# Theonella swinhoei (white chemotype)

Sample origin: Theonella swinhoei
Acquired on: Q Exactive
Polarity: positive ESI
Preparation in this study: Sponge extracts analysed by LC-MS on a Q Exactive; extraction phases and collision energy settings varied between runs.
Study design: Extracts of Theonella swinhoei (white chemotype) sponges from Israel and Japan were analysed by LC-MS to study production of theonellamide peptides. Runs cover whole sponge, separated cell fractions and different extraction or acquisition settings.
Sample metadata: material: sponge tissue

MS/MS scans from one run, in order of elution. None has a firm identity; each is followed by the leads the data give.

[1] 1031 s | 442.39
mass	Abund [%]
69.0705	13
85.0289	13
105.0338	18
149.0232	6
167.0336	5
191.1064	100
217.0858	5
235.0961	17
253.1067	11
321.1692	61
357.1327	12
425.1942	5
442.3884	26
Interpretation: Small ions: 85.0289 C4H5O2+, 69.0705 C5H9+.

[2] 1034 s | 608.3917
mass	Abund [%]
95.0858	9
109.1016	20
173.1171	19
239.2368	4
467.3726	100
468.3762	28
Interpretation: Small ions: 109.1016 C8H13+, 95.0858 C7H11+.

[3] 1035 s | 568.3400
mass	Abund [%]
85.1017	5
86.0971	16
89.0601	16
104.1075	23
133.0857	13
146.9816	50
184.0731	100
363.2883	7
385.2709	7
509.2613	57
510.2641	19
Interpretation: Small ions: 104.1075 C5H14NO+, 89.0601 C4H9O2+, 86.0971 C5H12N+.

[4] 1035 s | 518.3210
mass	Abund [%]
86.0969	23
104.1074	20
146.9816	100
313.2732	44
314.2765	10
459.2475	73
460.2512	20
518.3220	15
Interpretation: Small ions: 104.1074 C5H14NO+, 86.0969 C5H12N+.

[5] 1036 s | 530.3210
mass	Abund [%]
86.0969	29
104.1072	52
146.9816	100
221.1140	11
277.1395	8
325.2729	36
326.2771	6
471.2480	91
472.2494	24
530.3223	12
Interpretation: Small ions: 104.1072 C5H14NO+, 86.0969 C5H12N+.

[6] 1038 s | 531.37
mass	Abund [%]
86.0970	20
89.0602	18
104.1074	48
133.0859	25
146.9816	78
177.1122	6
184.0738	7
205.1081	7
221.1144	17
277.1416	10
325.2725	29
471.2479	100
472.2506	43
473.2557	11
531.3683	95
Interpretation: Small ions: 133.0859 C6H13O3+, 104.1074 C5H14NO+, 89.0602 C4H9O2+, 86.0970 C5H12N+.

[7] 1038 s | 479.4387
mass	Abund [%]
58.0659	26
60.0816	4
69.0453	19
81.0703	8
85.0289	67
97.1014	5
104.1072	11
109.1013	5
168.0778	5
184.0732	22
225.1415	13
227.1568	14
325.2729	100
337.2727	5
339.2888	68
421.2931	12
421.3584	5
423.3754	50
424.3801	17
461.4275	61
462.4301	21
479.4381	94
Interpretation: Small ions: 109.1013 C8H13+, 104.1072 C5H14NO+, 97.1014 C7H13+, 85.0289 C4H5O2+, 81.0703 C6H9+, 69.0453 C3H5N2+.

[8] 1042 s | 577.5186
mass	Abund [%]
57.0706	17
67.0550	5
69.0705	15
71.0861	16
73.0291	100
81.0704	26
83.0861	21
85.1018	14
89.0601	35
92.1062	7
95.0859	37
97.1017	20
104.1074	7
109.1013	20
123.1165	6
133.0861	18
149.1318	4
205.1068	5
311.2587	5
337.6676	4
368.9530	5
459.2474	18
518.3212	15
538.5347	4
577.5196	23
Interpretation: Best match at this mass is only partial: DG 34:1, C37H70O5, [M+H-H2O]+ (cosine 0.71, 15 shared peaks). Small ions: 133.0861 C6H13O3+, 109.1013 C8H13+, 104.1074 C5H14NO+, 97.1017 C7H13+, 95.0859 C7H11+, 89.0601 C4H9O2+, 85.1018 C6H13+, 83.0861 C6H11+, 81.0704 C6H9+, 73.0291 C3H5O2+, 71.0861 C5H11+, 69.0705 C5H9+.
